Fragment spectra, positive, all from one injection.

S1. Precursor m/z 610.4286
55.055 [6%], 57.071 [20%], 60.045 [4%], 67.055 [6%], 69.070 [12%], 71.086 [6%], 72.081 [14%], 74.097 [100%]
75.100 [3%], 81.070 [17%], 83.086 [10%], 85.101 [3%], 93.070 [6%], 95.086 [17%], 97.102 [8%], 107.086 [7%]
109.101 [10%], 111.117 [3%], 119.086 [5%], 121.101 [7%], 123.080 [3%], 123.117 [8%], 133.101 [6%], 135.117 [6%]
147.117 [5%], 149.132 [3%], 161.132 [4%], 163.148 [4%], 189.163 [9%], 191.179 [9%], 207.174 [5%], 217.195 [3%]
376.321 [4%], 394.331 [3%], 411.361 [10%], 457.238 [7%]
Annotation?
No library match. Formula: undetermined. Fragments with one fitting formula: 109.101 C8H13+, 107.086 C8H11+, 97.102 C7H13+, 95.086 C7H11+, 93.070 C7H9+, 83.086 C6H11+, 71.086 C5H11+, 67.055 C5H7+. tR 10.9 min.

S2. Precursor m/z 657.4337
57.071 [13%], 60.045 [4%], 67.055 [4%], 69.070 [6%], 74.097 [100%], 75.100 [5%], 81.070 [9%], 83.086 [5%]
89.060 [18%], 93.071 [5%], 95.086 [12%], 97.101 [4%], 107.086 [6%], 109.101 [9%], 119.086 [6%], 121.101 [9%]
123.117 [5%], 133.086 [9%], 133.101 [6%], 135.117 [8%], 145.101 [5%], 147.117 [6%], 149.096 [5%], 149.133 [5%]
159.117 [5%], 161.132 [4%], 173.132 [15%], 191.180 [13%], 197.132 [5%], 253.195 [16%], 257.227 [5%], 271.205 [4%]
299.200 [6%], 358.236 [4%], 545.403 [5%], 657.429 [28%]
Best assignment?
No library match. Formula: undetermined. Fragments with one fitting formula: 119.086 C9H11+, 109.101 C8H13+, 107.086 C8H11+, 95.086 C7H11+, 89.060 C4H9O2+, 83.086 C6H11+, 69.070 C5H9+. tR 10.9 min.

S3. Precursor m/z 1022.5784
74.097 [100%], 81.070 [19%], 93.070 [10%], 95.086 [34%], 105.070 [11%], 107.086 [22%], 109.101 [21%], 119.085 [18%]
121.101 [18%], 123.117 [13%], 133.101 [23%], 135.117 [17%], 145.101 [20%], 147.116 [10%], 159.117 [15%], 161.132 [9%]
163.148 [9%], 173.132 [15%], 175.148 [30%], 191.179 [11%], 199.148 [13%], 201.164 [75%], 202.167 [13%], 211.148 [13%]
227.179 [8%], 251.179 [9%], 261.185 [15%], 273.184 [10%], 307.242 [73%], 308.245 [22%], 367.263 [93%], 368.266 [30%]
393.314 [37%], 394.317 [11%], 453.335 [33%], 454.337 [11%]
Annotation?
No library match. Formula: undetermined. Fragments with one fitting formula: 161.132 C12H17+, 119.085 C9H11+, 109.101 C8H13+, 107.086 C8H11+, 105.070 C8H9+, 95.086 C7H11+, 93.070 C7H9+, 81.070 C6H9+. tR 10.9 min.

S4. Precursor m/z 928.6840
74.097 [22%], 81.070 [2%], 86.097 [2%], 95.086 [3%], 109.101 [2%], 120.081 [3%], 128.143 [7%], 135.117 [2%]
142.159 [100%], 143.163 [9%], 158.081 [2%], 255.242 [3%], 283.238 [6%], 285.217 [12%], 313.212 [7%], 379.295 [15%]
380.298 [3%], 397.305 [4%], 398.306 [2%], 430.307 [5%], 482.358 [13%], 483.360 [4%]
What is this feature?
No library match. Formula: undetermined. Fragments with one fitting formula: 142.159 C9H20N+, 128.143 C8H18N+. tR 10.9 min.

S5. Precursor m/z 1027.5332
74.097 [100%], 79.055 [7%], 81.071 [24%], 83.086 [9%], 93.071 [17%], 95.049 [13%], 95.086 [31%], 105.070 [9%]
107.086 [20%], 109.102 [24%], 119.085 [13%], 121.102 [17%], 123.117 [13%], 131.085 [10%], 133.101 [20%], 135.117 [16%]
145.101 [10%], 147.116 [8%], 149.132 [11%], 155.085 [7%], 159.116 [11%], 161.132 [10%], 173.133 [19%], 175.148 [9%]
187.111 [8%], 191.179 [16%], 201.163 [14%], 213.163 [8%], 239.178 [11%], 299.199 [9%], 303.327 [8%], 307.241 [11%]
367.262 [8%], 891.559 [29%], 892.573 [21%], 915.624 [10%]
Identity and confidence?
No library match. Formula: undetermined. Fragments with one fitting formula: 149.132 C11H17+, 119.085 C9H11+, 109.102 C8H13+, 107.086 C8H11+, 105.070 C8H9+, 95.086 C7H11+, 95.049 C6H7O+, 83.086 C6H11+, 79.055 C6H7+. tR 10.9 min.

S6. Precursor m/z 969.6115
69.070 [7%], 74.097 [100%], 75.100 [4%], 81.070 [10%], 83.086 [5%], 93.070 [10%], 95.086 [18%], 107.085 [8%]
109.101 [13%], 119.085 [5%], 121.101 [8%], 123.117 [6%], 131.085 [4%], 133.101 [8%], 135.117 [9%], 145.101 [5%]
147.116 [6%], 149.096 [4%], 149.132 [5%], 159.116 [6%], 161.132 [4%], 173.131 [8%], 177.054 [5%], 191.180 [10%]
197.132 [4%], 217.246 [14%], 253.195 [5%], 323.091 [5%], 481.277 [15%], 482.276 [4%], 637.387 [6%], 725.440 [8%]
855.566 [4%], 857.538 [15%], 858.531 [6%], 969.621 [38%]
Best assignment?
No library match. Formula: undetermined. Fragments with one fitting formula: 109.101 C8H13+, 107.085 C8H11+, 95.086 C7H11+, 83.086 C6H11+, 69.070 C5H9+. tR 11.0 min.

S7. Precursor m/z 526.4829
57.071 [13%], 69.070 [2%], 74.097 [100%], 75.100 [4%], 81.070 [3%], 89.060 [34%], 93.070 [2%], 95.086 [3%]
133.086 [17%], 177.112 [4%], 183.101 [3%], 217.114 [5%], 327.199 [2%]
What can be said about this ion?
Best ion formula, uncertain: C32H64NO4+. Estimated probability 0.53. tR 11.0 min.
Fragment ions: 57.071 = C4H9+

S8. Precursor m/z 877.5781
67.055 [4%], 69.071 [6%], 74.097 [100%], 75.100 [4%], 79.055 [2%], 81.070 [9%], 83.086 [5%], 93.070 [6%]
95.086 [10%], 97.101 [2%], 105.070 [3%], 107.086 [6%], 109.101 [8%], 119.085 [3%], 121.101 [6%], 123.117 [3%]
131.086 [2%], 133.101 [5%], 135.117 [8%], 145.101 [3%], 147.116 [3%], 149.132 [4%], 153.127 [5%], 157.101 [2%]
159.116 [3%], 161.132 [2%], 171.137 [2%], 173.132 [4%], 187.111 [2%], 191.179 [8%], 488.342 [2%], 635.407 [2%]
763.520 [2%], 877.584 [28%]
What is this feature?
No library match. Formula: undetermined. Fragments with one fitting formula: 153.127 C10H17O+, 109.101 C8H13+, 107.086 C8H11+, 95.086 C7H11+, 93.070 C7H9+, 81.070 C6H9+. tR 11.0 min.

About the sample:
Source given for the study: environmental samples
Mass spectrometer: Q Exactive HF
Preparation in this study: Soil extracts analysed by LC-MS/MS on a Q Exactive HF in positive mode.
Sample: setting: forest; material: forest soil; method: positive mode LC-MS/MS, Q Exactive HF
Study: Tuebingen Forest Soil Meta-Metabolome
Tags: Soil, Meta-Metabolome
Accession: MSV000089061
